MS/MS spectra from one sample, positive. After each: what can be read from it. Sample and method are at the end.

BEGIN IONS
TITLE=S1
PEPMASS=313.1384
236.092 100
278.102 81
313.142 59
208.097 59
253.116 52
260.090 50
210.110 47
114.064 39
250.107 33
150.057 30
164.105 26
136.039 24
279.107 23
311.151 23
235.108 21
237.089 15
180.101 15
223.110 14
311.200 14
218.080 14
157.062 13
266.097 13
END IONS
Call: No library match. Ranked ion formulas (unconfirmed): C14H21N2O6+ (67% of fragment height). If right, neutral C14H20N2O6, [M+H]+. Assuming C14H21N2O6+: main product ions: 278.102 C14H16NO5+, 260.090 C14H14NO4+, 253.116 C12H17N2O4+, 250.107 C13H16NO4+, 236.092 C12H14NO4+, 235.108 C12H15N2O3+, 218.080 C12H12NO3+, 208.097 C11H14NO3+, 180.101 C10H14NO2+, 136.039 C7H6NO2+. Precursor loses H2O + NH3 to 278.102, C2H4O2 to 253.116. Retention time: 2.0 min.

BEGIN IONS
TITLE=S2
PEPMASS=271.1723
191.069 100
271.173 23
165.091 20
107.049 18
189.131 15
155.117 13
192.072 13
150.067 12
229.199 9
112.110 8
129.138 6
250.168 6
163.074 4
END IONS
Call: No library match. No confident formula. Small ions: 129.138 C7H17N2+, 112.110 C7H14N+. Retention time: 2.0 min.

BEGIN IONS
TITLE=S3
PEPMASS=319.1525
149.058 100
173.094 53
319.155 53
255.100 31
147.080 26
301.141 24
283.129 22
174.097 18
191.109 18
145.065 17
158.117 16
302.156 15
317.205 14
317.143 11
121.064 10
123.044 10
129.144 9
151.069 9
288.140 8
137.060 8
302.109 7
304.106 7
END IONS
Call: Ion C18H23O5+, likely [M+H]+ of C18H22O5; structure open. Retention time: 2.2 min.
Annotated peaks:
  m/z 121.064 C8H9O+ (loss of C10H14O4)
  m/z 123.044 C7H7O2+ (loss of C11H16O3)
  m/z 137.060 C8H9O2+ (loss of C10H14O3)
  m/z 145.065 C10H9O+ (loss of C8H14O4)
  m/z 147.080 C10H11O+ (loss of C8H12O4)
  m/z 149.058 C9H9O2+ (loss of C9H14O3)
  m/z 255.100 C16H15O3+ (loss of C2H8O2)
  m/z 301.141 C18H21O4+ (loss of H2O)
  m/z 319.155 precursor
Chance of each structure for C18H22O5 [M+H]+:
  2-Hydroxyenterodiol, OCC(Cc1cccc(O)c1)C(CO)Cc1cccc(O)c1O (18%)
  6-Hydroxyenterodiol, OCC(Cc1cccc(O)c1)C(CO)Cc1cc(O)ccc1O (12%)
  4-Hydroxyenterodiol, OCC(Cc1cccc(O)c1)C(CO)Cc1ccc(O)c(O)c1 (12%)
  not listed (58%)

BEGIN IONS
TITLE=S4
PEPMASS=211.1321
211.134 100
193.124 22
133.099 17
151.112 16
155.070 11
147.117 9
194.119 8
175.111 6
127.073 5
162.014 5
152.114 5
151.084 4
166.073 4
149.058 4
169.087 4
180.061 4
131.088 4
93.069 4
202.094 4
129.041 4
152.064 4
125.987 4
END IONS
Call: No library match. No confident formula. Precursor loses 2 H2O to 175.111, C4H8 to 155.070, C2H4O2 to 151.112, CH2O2 + H2O to 147.117. Small ions: 151.112 C10H15O+, 147.117 C11H15+, 93.069 C7H9+. Retention time: 2.1 min.

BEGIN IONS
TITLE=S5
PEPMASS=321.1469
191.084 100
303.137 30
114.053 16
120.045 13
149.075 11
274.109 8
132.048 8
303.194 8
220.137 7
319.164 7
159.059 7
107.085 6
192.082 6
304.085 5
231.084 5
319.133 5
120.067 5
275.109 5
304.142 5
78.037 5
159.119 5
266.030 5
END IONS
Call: Ion formula probably C13H25N2O5S+. This scan alone may not settle the call. Retention time: 2.1 min.
Annotated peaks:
  m/z 78.037 C2H8NS+
  m/z 107.085 C8H11+
  m/z 132.048 C5H10NOS+ (loss of C8H15NO4)
  m/z 159.119 C9H19S+ (loss of C4H6N2O5)
  m/z 191.084 C7H15N2O2S+ (loss of C6H10O3)
  m/z 274.109 C12H20NO4S+ (loss of CH5NO)
  m/z 303.137 C13H23N2O4S+ (loss of H2O)

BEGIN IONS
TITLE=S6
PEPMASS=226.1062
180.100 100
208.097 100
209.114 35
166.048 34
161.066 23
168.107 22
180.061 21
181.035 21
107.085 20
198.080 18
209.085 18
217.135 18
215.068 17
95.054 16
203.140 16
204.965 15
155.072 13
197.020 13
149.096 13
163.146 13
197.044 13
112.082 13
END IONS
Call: Ion C11H16NO4+, likely [M+H]+ of C11H15NO4; structure open. Retention time: 2.2 min.

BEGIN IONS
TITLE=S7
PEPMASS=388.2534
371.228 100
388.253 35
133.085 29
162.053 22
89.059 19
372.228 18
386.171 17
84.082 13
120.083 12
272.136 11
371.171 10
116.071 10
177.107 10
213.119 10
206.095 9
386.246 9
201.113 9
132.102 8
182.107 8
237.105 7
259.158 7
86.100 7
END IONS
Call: Ion formula probably C16H38NO9+. The call may need more than this one scan. Retention time: 2.0 min.
Annotated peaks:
  m/z 89.059 C4H9O2+
  m/z 133.085 C6H13O3+
  m/z 371.228 C16H35O9+ (loss of NH3)
  m/z 388.253 precursor
Chance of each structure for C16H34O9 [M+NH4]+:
  Octaethylene glycol, OCCOCCOCCOCCOCCOCCOCCOCCO (29%)
  not listed (71%)

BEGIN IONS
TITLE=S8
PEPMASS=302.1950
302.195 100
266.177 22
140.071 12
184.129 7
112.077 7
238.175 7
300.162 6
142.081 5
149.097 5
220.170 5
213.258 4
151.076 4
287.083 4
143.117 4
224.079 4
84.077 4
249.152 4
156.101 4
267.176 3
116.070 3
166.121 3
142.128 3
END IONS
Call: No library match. No confident formula. Small ions: 140.071 C7H10NO2+, 116.070 C5H10NO2+. Retention time: 2.2 min.

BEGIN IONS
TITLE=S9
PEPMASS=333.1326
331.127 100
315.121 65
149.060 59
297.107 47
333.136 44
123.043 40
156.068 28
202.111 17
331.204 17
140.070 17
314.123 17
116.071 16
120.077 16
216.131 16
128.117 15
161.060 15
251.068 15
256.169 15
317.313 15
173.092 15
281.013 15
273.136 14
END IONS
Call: Ion formula probably C18H21O6+. Much of the strong signal is not assigned to this ion. Retention time: 2.0 min.

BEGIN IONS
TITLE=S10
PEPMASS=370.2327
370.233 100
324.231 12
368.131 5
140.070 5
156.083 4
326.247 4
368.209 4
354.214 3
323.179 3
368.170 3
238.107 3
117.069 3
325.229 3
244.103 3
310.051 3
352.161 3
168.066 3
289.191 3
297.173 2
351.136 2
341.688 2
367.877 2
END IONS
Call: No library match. No confident formula. Small ions: 117.069 C9H9+. Retention time: 2.1 min.

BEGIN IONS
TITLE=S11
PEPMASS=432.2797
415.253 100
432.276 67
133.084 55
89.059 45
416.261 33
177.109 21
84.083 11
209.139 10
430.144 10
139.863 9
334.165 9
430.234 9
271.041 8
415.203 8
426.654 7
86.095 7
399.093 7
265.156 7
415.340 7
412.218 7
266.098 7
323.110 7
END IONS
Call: Likely Nonaethylene glycol, OCCOCCOCCOCCOCCOCCOCCOCCOCCO (C18H38O10, [M+NH4]+). Likely class: Organooxygen compounds. This scan alone may not settle the call. Retention time: 2.2 min.
Annotated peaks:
  m/z 89.059 C4H9O2+ (*CCOCCO)
  m/z 133.084 C6H13O3+ (*CCOCCOCCO)
  m/z 415.253 C18H39O10+ (loss of NH3)
  m/z 432.276 precursor
Chance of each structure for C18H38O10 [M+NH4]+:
  Nonaethylene glycol, OCCOCCOCCOCCOCCOCCOCCOCCOCCO (79%)
  not listed (21%)

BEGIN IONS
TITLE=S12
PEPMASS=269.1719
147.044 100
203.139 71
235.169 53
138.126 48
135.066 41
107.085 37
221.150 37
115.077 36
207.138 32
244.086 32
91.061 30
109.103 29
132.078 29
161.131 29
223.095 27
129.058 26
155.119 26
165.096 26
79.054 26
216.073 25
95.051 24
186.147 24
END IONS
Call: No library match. No confident formula. Retention time: 2.2 min.

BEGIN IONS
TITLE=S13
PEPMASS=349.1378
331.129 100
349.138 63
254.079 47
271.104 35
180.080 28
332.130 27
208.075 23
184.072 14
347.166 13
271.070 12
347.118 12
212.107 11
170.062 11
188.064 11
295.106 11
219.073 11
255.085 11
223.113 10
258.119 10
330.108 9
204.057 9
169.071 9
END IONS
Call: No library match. Ranked ion formulas (unconfirmed): C17H21N2O6+ (70% of fragment height). If right, neutral C17H20N2O6, [M+H]+. Assuming C17H21N2O6+: fragments: 331.129 C17H19N2O5+, 295.106 C17H15N2O3+, 271.070 C14H11N2O4+, 254.079 C15H12NO3+, 212.107 C14H14NO+, 208.075 C14H10NO+, 180.080 C13H10N+, 169.071 C5H13O6+. Precursor loses 3 H2O to 295.106. Retention time: 2.0 min.

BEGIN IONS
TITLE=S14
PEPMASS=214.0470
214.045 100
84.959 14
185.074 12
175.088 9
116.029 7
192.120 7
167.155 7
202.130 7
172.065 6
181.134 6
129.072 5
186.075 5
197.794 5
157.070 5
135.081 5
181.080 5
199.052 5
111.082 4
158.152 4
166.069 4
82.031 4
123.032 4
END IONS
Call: The ion is C10H9NNaO3+. Another ion of the same compound would help confirm this. Retention time: 2.0 min.

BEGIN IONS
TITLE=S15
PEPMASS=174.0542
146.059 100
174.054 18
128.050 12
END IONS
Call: Ion formula probably C10H8NO2+. This scan alone may not settle the call. Retention time: 2.1 min.
Annotated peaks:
  m/z 128.050 C9H6N+ (loss of CH2O2)
  m/z 146.059 C9H8NO+ (loss of CO)
  m/z 174.054 precursor
Chance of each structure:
  (2-oxo-2,3-dihydro-1H-indol-3-yl)acetic acid, O=C(O)CC1C(O)=Nc2ccccc21 as [M+H-H2O]+ (18%)
  N-Phenylmaleimide, O=C1C=CC(=O)N1c1ccccc1 as [M+H]+ (3%)
  not listed (79%)

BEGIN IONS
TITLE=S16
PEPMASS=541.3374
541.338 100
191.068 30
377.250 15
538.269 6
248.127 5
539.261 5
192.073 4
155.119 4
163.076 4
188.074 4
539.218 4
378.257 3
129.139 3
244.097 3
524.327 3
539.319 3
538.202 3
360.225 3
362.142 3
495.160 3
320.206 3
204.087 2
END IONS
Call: Ion C30H45N4O5+, likely [M+H]+ of C30H44N4O5; structure open. This scan alone may not settle the call. Retention time: 1.9 min.
Annotated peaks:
  m/z 129.139 C7H17N2+
  m/z 204.087 C8H14NO5+
  m/z 244.097 C14H14NO3+
  m/z 248.127 C14H18NO3+
  m/z 360.225 C20H30N3O3+ (loss of C10H15NO2)
  m/z 377.250 C20H33N4O3+ (loss of C10H12O2)
  m/z 541.338 precursor

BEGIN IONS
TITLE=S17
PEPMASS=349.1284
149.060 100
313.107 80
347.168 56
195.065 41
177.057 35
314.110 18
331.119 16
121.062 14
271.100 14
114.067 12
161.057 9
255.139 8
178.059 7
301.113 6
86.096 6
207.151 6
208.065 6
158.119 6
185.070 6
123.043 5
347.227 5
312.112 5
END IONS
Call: Ion formula probably C18H21O7+. Retention time: 2.1 min.
Annotated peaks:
  m/z 123.043 C7H7O2+
  m/z 149.060 C9H9O2+
  m/z 195.065 C10H11O4+ (loss of C8H10O3)
  m/z 313.107 C18H17O5+ (loss of 2 H2O)
Chance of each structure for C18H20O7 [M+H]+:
  COc1ccc(C=CC(=O)CC2CC3(O)CC(OC3=O)C2O)cc1O (20%)
  COc1ccc(C=CC(=O)CC2C(O)CC3(O)CC2OC3=O)cc1O (12%)
  not listed (68%)

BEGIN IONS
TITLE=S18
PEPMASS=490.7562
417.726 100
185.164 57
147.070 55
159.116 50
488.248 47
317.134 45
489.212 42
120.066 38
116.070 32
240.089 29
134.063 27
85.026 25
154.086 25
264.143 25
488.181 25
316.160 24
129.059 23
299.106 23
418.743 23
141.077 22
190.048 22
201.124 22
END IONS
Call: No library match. No confident formula. Small ions: 159.116 C12H15+, 154.086 C8H12NO2+, 116.070 C5H10NO2+. Retention time: 2.2 min.

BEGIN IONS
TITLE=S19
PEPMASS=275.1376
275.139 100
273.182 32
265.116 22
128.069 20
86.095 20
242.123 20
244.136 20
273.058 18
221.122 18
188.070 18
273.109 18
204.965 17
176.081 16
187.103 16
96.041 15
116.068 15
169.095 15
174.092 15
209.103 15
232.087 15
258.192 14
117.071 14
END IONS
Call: Ion formula probably C15H19N2O3+. This scan alone may not settle the call. Retention time: 2.0 min.

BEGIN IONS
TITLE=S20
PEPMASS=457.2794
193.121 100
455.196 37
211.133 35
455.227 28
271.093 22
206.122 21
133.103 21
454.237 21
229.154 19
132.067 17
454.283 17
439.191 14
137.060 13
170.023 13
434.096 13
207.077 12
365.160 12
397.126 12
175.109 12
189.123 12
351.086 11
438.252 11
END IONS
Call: Ion formula probably C24H41O8+. Much of the strong signal is not assigned to this ion. Retention time: 2.1 min.

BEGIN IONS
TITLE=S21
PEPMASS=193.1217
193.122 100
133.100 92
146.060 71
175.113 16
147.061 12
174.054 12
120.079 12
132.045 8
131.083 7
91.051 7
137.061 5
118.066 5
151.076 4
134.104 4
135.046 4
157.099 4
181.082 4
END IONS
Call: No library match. No confident formula. Precursor loses C2H4O2 to 133.100. Small ions: 133.100 C10H13+. Retention time: 2.1 min.

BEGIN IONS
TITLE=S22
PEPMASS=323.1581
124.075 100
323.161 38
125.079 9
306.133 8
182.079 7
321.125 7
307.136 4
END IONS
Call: Ion formula probably C16H23N2O5+. Retention time: 2.2 min.
Annotated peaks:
  m/z 124.075 C7H10NO+ (loss of C9H13NO4)
  m/z 182.079 C9H12NO3+ (loss of C7H11NO2)
  m/z 306.133 C16H20NO5+ (loss of NH3)
  m/z 323.161 precursor

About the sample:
Organism or sample type: Mus musculus
Instrument: Bruker impact HD (Q-TOF)
Preparation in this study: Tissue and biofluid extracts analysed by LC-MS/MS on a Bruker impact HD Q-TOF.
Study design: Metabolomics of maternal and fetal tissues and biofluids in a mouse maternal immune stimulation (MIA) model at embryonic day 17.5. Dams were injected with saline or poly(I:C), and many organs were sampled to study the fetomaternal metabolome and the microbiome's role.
Sample metadata: treatment: saline (vehicle control); material: feces; time: embryonic day 17.5
Data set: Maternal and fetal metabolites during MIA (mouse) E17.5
